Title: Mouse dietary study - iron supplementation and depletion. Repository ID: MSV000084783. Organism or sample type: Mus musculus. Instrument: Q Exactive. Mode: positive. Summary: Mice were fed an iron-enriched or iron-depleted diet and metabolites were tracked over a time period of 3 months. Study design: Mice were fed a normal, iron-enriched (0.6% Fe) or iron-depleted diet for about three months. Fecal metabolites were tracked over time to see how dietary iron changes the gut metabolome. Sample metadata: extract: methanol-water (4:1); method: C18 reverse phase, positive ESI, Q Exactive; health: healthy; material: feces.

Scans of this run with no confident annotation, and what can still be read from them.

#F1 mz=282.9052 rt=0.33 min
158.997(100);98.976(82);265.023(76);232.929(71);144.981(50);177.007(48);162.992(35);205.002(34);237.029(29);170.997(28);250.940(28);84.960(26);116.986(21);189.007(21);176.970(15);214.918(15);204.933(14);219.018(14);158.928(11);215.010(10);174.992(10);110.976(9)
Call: Reads as inorganic or metal-containing ion. This scan alone may not settle the call.

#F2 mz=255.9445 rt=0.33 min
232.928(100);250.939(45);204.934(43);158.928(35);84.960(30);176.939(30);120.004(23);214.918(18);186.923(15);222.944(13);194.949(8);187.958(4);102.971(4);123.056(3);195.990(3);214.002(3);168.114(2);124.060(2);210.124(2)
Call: Reads as inorganic or metal-containing ion.

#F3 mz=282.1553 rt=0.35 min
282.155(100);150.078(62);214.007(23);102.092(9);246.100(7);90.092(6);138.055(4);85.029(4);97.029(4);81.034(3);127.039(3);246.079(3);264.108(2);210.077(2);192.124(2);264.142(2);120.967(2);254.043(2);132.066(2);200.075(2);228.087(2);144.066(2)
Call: Tentative composition C11H24NO7+. Another ion of the same compound would help confirm this.

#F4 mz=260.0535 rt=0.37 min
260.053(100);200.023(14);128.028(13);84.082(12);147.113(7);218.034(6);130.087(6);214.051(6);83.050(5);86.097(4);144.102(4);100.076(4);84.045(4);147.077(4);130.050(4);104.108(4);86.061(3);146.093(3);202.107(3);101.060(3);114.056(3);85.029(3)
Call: Tentative composition C8H15KNO6+. Another ion of the same compound would help confirm this.

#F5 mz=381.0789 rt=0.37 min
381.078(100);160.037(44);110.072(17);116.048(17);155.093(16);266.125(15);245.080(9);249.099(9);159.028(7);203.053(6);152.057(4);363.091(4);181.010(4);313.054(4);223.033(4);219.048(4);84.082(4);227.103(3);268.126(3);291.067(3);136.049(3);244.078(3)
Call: Small ions: 155.093 C6H11N4O+, 110.072 C5H8N3+, 84.082 C5H10N+. Formula: undetermined. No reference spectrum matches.

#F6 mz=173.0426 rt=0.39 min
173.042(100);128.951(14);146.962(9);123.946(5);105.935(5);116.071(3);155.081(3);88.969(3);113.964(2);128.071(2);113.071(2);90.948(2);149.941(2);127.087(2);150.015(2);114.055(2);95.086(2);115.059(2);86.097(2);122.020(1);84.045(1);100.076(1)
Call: Formula: undetermined. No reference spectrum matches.

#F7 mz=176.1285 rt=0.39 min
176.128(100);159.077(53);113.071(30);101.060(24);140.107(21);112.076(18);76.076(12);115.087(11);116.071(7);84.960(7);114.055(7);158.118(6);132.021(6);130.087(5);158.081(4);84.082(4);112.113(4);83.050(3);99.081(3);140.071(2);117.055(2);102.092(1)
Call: Ion C8H18NO3+, likely [M+H]+ of C8H17NO3; structure open.

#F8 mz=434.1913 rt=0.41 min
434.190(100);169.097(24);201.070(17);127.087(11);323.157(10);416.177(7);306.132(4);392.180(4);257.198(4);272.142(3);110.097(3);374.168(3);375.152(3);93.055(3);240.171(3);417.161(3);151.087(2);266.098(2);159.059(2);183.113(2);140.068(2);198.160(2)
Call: Ion C17H32N5O4S2+, likely [M+H]+ of C17H31N5O4S2; structure open.
Fragment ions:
- 93.055 C3H9O3+
- 110.097 C7H12N+
- 127.087 C6H11N2O+
- 151.087 C8H11N2O+
- 159.059 C6H11N2OS+
- 169.097 C8H13N2O2+
- 183.113 C9H15N2O2+
- 198.160 C10H20N3O+
- 240.171 C12H22N3O2+ (C5H10N2O2S2 lost)
- 257.198 C12H25N4O2+ (C5H7NO2S2 lost)
- 306.132 C12H24N3O2S2+ (C5H8N2O2 lost)
- 323.157 C12H27N4O2S2+ (C5H5NO2 lost)
- 374.168 C15H28N5O2S2+ (C2H4O2 lost)
- 375.152 C15H27N4O3S2+ (C2H5NO lost)
- 392.180 C15H30N5O3S2+ (C2H2O lost)
- 434.190 C17H32N5O4S2+ precursor

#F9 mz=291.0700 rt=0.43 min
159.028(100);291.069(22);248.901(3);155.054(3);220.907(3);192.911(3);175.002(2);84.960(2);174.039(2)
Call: [M+Na]+ of C10H12N4O5, probably Inosine, O=c1nc[nH]c2c1ncn2C1OC(CO)C(O)C1O.
Fragment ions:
- 159.028 C5H4N4NaO+ (C5H8O4 lost)
- 291.069 C10H12N4NaO5+ precursor
Ranked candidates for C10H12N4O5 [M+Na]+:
- Inosine, O=c1nc[nH]c2c1ncn2C1OC(CO)C(O)C1O: 0.77
- O=C1N=CN=C2C1C=NN2C1OC(CO)C(O)C1O: 0.04
- not listed: 0.19

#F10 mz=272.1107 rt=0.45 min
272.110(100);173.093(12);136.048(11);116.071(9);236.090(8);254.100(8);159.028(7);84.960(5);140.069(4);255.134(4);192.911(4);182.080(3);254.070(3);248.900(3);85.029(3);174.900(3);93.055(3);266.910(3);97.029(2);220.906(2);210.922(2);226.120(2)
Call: Composition C10H19NNaO6+; not identified further. Another ion of the same compound would help confirm this.

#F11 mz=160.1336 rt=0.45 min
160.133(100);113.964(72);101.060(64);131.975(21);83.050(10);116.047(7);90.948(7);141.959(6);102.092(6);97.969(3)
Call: Tentative composition C8H18NO2+.

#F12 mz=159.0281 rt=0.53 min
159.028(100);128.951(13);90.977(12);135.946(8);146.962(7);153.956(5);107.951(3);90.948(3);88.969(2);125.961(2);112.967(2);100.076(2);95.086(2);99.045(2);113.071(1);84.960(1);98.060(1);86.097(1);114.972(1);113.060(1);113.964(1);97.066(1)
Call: Reads as inorganic or metal-containing ion.

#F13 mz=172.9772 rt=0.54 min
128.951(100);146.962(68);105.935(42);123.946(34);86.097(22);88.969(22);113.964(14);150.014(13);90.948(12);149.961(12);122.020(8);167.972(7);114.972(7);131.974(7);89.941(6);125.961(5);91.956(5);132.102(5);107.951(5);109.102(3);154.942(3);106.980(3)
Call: Reads as inorganic or metal-containing ion.

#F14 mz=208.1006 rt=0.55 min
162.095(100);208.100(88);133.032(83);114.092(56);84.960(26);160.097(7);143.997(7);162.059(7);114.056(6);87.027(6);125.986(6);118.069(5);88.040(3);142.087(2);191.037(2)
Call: [M+H]+ of C8H17NO3S; best candidate, uncertain: 2-(3-hydroxypropylamino)-4-methylsulfanylbutanoic acid, CSCCC(NCCCO)C(=O)O.
Fragment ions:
- 87.027 C4H7S+ (C4H11NO3 lost)
- 114.056 C5H8NO2+ (C3H10OS lost)
- 114.092 C6H12NO+ (C2H6O2S lost)
- 118.069 C5H12NS+ (C3H6O3 lost)
- 133.032 C5H9O2S+ (C3H9NO lost)
- 160.097 C7H14NO3+ (CH4S lost)
- 162.059 C6H12NO2S+ (C2H6O lost)
- 162.095 C7H16NOS+ (CH2O2 lost)
- 208.100 C8H18NO3S+ precursor
Ranked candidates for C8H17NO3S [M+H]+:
- 2-(3-hydroxypropylamino)-4-methylsulfanylbutanoic acid, CSCCC(NCCCO)C(=O)O: 0.62
- CSCCC(NC(C)CO)C(=O)O: 0.20
- not listed: 0.18

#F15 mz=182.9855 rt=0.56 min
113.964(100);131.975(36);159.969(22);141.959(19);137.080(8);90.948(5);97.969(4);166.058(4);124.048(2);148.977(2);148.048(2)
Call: Reads as inorganic or metal-containing ion.

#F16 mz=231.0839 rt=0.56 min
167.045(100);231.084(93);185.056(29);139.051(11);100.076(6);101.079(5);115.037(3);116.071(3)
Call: Small ions: 139.051 C6H7N2O2+, 100.076 C5H10NO+. Formula: undetermined. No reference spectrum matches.

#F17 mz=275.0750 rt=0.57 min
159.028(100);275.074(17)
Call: [M+Na]+ of C10H12N4O4; best candidate, uncertain: Deoxyinosine, O=c1[nH]cnc2c1ncn2C1CC(O)C(CO)O1.
Fragment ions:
- 159.028 C5H4N4NaO+ (C5H8O3 lost)
- 275.074 C10H12N4NaO4+ precursor
Ranked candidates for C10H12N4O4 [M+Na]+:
- Deoxyinosine, O=c1[nH]cnc2c1ncn2C1CC(O)C(CO)O1: 0.58
- O=c1[nH]cnc2c1ncn2C1OC(CO)CC1O: 0.05
- not listed: 0.37

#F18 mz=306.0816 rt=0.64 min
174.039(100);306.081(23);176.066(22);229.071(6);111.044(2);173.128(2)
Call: [M+Na]+ of C10H13N5O5; a weak lead is Guanosine, Nc1nc2c(ncn2C2OC(CO)C(O)C2O)c(=O)[nH]1 or something close to it.
Fragment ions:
- 174.039 C5H5N5NaO+ (C5H8O4 lost)
- 176.066 C5H10N3O4+ (C5H3N2NaO lost)
- 229.071 C9H10N4NaO2+ (CH3NO3 lost)
- 306.081 C10H13N5NaO5+ precursor
Ranked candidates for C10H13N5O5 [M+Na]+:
- Guanosine, Nc1nc2c(ncn2C2OC(CO)C(O)C2O)c(=O)[nH]1: 0.28
- not listed: 0.72

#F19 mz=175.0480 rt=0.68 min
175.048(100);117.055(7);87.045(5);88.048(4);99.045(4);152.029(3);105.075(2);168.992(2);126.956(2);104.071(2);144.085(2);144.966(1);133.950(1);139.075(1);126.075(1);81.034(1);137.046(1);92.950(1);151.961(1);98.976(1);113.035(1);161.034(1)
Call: Composition C7H8N2NaO2+; not identified further. Another ion of the same compound would help confirm this.

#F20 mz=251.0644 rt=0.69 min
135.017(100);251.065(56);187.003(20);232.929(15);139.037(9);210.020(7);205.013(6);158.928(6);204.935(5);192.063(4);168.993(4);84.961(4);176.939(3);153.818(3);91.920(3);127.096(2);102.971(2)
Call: [M+Na]+ of C9H12N2O5; best candidate, uncertain: deoxyuridine, O=c1ccn(C2CC(O)C(CO)O2)c(=O)[nH]1.
Fragment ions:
- 135.017 C4H4N2NaO2+ (C5H8O3 lost)
- 139.037 C5H8NaO3+ (C4H4N2O2 lost)
- 192.063 C8H11NNaO3+ (CHNO2 lost)
- 251.065 C9H12N2NaO5+ precursor
Ranked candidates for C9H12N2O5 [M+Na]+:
- deoxyuridine, O=c1ccn(C2CC(O)C(CO)O2)c(=O)[nH]1: 0.51
- not listed: 0.49

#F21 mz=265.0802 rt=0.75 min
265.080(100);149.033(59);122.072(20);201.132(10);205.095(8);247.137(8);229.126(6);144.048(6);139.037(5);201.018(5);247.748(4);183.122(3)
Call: [M+Na]+ of C10H14N2O5; a weak lead is Thymidine, Cc1cn(C2CC(O)C(CO)O2)c(=O)[nH]c1=O or something close to it.
Fragment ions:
- 139.037 C5H8NaO3+ (C5H6N2O2 lost)
- 149.033 C5H6N2NaO2+ (C5H8O3 lost)
- 265.080 C10H14N2NaO5+ precursor
Ranked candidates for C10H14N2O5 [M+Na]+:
- Thymidine, Cc1cn(C2CC(O)C(CO)O2)c(=O)[nH]c1=O: 0.48
- not listed: 0.52

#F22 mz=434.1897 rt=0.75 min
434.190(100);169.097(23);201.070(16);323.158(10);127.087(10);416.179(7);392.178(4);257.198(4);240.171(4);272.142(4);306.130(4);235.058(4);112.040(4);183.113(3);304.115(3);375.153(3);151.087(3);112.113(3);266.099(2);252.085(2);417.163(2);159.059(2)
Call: Ion C17H32N5O4S2+, likely [M+H]+ of C17H31N5O4S2; structure open.
Fragment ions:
- 112.040 C5H6NO2+
- 112.113 C7H14N+
- 127.087 C6H11N2O+
- 151.087 C8H11N2O+
- 159.059 C6H11N2OS+
- 169.097 C8H13N2O2+
- 183.113 C9H15N2O2+
- 240.171 C12H22N3O2+ (C5H10N2O2S2 lost)
- 257.198 C12H25N4O2+ (C5H7NO2S2 lost)
- 266.099 C9H20N3O2S2+ (C8H12N2O2 lost)
- 304.115 C12H22N3O2S2+ (C5H10N2O2 lost)
- 306.130 C12H24N3O2S2+ (C5H8N2O2 lost)
- 323.158 C12H27N4O2S2+ (C5H5NO2 lost)
- 375.153 C15H27N4O3S2+ (C2H5NO lost)
- 392.178 C15H30N5O3S2+ (C2H2O lost)
- 416.179 C17H30N5O3S2+ (H2O lost)
- 417.163 C17H29N4O4S2+ (NH3 lost)
- 434.190 C17H32N5O4S2+ precursor
